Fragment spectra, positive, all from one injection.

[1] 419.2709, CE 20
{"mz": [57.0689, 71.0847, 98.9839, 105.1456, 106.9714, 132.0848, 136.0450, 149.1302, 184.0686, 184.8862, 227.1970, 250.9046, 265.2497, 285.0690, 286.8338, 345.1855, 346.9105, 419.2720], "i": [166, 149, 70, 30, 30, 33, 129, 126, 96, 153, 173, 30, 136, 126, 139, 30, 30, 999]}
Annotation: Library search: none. No confident formula. Low-mass fragments fit 71.0847 C5H11+, 57.0689 C4H9+. Eluted at 15.7 min.

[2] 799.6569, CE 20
{"mz": [57.0678, 86.0932, 104.1053, 124.9977, 163.0131, 184.0706, 185.0748, 254.9315, 308.2647, 719.4567, 776.5853, 782.5494, 784.5776, 788.6564, 797.5219, 797.5888, 799.6599], "i": [44, 30, 38, 47, 32, 999, 87, 42, 34, 31, 38, 35, 57, 39, 49, 38, 77], "ion": ["C4H9+", "", "", "", "", "C5H15NO4P+", "", "", "", "", "", "", "", "", "", "", "precursor"]}
Annotation: Likely the lipid SM 41:2;O2 (C46H91N2O6P, [M+H]+). Eluted at 15.7 min.

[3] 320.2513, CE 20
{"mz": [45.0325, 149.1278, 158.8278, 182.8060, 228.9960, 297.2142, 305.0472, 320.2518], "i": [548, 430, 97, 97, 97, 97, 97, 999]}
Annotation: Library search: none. Tentative formulas, best first: C15H34N3O4+ (score 0.10, explains 47%). Low-mass fragments fit 45.0325 C2H5O+. Eluted at 15.7 min.

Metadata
Species: Homo sapiens
Instrument: Bruker TIMS tof MS
Extract: FASP filtrate
Material: urine
This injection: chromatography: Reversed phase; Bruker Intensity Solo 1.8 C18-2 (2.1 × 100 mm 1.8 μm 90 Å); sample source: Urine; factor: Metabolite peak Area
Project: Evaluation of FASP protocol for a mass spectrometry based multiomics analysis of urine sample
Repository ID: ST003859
